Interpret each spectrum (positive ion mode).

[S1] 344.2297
m/z 133.0867 (1000) = C6H13O3+
m/z 327.2029 (308) = C14H31O8+ (loss of NH3)
m/z 177.1134 (271) = C8H17O4+
m/z 203.1110 (117)
m/z 115.0570 (109)
m/z 283.1766 (95) = C12H27O7+ (loss of C2H7NO)
m/z 159.0836 (67)
m/z 283.2455 (54)
m/z 304.8350 (47)
Annotation: [M+NH4]+ of C14H30O8, probably heptaethylene glycol, OCCOCCOCCOCCOCCOCCOCCO. This scan alone may not settle the call. Elutes at 149 s.
Chance of each structure for C14H30O8 [M+NH4]+: 88% heptaethylene glycol, OCCOCCOCCOCCOCCOCCOCCO | 12% not listed

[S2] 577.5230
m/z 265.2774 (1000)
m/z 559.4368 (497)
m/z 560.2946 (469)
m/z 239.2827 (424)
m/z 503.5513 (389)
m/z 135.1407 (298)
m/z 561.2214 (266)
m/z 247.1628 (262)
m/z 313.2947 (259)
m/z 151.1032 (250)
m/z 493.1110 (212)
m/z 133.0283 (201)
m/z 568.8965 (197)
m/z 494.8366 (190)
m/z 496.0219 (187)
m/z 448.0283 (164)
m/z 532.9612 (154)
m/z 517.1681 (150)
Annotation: Tentative composition C37H69O4+. This scan alone may not settle the call. Much of the strong signal is not assigned to this ion. Elutes at 111 s.

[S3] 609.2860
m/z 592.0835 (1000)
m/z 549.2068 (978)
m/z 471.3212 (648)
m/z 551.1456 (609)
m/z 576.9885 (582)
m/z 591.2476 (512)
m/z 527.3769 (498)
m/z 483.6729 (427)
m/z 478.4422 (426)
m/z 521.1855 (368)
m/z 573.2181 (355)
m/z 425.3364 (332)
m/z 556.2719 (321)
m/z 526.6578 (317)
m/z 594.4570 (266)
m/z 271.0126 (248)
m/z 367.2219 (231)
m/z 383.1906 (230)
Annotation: The ion is C36H42NaO7+. This ion alone may not settle the call. Elutes at 219 s.

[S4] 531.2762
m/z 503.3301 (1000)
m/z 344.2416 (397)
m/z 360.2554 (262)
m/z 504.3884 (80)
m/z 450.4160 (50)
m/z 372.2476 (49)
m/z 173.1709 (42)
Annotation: The ion is C30H31N10+. This scan alone may not settle the call. Much of the strong signal is not assigned to this ion. Elutes at 174 s.

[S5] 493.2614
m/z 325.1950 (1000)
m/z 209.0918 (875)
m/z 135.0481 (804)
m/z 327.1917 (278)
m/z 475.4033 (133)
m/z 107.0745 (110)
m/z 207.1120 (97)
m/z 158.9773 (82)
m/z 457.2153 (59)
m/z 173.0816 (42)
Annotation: The ion is C30H37O6+. This scan alone may not settle the call. Much of the strong signal is not assigned to this ion. Elutes at 226 s.

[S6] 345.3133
m/z 284.2602 (1000) = C17H34NO2+ (loss of C2H7NO)
m/z 345.3133 (256) = precursor
Annotation: Tentative composition C19H41N2O3+. Elutes at 169 s.
Chance of each structure for C19H40N2O3 [M+H]+: 13% C[N+](C)([O-])CCCNC(=O)CCCCCCCCCCCCCO (in silico) | 87% not listed

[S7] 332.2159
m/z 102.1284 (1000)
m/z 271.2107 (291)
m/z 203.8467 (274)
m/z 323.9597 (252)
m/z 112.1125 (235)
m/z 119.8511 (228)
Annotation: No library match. No confident formula. Fragments with one fitting formula: 112.1125 C7H14N+, 102.1284 C6H16N+. Elutes at 188 s.

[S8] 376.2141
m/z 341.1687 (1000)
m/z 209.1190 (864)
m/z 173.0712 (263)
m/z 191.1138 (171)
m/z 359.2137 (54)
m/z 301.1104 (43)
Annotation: Tentative composition C21H30NO5+. Much of the strong signal is not assigned to this ion. Elutes at 190 s.

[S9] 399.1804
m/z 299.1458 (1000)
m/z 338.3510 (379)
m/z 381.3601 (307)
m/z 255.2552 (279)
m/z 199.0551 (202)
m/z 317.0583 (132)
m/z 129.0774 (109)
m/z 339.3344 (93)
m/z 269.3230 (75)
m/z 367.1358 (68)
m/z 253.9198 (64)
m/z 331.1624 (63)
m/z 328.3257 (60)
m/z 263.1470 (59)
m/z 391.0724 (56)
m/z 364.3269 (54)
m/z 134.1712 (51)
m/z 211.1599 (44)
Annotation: Tentative composition C21H28NaO6+. This scan alone may not settle the call. Much of the strong signal is not assigned to this ion. Elutes at 163 s.

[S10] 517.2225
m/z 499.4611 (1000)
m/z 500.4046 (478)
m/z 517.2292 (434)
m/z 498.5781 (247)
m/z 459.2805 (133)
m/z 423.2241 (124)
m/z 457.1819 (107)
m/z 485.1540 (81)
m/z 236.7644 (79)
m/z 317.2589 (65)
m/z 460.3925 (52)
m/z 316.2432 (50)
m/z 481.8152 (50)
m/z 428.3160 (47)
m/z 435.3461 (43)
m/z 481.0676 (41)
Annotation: The ion is C29H34NaO7+. This ion alone may not settle the call. Much of the strong signal is not assigned to this ion. Elutes at 192 s.

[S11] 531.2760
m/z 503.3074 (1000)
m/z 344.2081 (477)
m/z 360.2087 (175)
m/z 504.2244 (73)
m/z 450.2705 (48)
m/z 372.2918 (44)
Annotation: The ion is C30H31N10+. This scan alone may not settle the call. Much of the strong signal is not assigned to this ion. Elutes at 195 s.

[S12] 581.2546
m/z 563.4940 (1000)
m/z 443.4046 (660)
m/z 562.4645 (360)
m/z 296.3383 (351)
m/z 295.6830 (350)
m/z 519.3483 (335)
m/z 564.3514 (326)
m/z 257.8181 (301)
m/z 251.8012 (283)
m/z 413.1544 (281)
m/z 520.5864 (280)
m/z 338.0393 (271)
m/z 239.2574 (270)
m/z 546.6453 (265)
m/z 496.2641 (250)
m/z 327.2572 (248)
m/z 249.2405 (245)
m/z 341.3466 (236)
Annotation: Tentative composition C35H34N4NaO3+. This ion alone may not settle the call. Elutes at 234 s.

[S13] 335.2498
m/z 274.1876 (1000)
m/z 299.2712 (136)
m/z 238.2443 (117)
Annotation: Tentative composition C23H31N2+. Much of the strong signal is not assigned to this ion. Elutes at 241 s.

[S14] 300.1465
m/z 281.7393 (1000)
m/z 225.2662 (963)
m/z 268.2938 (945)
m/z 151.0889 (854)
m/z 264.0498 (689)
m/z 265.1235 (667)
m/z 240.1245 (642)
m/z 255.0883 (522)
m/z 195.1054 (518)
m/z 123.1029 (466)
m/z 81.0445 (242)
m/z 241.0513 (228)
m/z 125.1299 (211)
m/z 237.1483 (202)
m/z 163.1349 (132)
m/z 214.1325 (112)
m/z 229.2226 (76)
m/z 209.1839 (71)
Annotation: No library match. No confident formula. Precursor loses C2H7N to 255.0883, C2H4O2 to 240.1245. Elutes at 1 s.

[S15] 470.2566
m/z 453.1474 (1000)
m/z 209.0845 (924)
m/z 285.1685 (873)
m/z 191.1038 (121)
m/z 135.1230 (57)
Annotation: Tentative composition C27H36NO6+. This scan alone may not settle the call. Elutes at 234 s.

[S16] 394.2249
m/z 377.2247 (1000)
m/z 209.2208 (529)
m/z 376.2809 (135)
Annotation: Tentative composition C21H32NO6+. This scan alone may not settle the call. Much of the strong signal is not assigned to this ion. Elutes at 174 s.

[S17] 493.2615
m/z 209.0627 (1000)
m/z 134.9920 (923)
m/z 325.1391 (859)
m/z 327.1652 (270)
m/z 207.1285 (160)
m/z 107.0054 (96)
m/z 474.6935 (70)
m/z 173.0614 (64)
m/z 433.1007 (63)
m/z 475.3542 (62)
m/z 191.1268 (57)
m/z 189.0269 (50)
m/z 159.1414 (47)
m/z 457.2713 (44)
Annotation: The ion is C30H37O6+. This scan alone may not settle the call. Much of the strong signal is not assigned to this ion. Elutes at 195 s.

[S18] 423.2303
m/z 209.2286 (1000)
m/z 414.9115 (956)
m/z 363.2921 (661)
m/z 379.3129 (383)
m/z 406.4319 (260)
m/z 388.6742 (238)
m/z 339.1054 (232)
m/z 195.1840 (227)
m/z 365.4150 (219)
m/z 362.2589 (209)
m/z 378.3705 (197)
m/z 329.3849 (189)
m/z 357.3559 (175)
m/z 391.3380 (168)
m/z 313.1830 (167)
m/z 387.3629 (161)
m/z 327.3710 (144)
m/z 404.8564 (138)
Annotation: Tentative composition C25H31N2O4+. Much of the strong signal is not assigned to this ion. Elutes at 182 s.

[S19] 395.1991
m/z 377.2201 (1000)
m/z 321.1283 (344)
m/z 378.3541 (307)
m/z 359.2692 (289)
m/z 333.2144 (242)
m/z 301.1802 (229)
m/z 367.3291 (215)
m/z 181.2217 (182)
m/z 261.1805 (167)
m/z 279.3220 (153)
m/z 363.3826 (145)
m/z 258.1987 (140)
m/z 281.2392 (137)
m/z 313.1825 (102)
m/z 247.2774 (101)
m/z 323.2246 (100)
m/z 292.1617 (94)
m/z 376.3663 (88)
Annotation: Tentative composition C23H27N2O4+. This scan alone may not settle the call. Much of the strong signal is not assigned to this ion. Elutes at 184 s.

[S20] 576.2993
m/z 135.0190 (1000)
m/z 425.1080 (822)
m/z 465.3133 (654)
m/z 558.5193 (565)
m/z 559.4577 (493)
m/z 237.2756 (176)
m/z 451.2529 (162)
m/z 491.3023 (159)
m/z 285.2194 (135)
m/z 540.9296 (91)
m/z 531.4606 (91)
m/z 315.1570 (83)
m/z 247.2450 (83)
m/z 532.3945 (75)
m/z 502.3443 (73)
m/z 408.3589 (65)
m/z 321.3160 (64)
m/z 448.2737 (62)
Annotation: Tentative composition C35H38N5O3+. This scan alone may not settle the call. Much of the strong signal is not assigned to this ion. Elutes at 240 s.

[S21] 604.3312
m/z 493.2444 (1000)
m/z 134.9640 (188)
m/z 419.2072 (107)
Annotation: The ion is C36H46NO7+. This scan alone may not settle the call. Elutes at 237 s.

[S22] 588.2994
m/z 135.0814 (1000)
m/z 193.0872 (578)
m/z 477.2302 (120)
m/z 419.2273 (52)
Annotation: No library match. Tentative formulas, best first: C35H42NO7+, score 0.44. Fragments with one fitting formula: 135.0814 C9H11O+. Elutes at 177 s.

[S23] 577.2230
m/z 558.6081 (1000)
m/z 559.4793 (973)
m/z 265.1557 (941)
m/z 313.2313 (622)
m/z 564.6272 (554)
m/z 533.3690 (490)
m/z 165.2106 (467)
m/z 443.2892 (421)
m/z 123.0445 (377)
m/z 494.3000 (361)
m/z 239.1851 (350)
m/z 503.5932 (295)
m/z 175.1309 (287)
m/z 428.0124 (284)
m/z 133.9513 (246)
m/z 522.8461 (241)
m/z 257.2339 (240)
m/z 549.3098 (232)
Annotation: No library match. No confident formula. Fragments with one fitting formula: 123.0445 C7H7O2+. Elutes at 249 s.

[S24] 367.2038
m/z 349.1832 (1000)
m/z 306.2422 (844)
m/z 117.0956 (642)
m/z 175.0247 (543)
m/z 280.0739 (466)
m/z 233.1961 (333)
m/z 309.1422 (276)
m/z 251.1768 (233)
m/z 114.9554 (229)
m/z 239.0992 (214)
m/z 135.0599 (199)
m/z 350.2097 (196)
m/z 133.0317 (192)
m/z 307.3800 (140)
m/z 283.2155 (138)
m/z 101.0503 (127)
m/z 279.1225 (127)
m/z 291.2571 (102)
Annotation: Tentative composition C22H27N2O3+. This scan alone may not settle the call. Much of the strong signal is not assigned to this ion. Elutes at 189 s.

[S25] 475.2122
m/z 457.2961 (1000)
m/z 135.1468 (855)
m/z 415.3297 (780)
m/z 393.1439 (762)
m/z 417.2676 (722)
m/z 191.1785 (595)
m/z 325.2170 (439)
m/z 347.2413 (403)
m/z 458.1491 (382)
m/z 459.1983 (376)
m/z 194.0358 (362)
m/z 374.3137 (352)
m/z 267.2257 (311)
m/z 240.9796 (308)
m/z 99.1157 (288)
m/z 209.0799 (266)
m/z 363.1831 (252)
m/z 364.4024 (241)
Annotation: Tentative composition C27H32NaO6+. This ion alone may not settle the call. Much of the strong signal is not assigned to this ion. Elutes at 238 s.

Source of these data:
Source: Homo sapiens
Acquired on: LTQ Orbitrap Velos
Study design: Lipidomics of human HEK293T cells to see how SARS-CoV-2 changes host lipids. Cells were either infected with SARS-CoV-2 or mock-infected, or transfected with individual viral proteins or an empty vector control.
Strain: HEK293T
Material: cells
Time: 48 h
Treatment: viral protein NSP7 plasmid
Title: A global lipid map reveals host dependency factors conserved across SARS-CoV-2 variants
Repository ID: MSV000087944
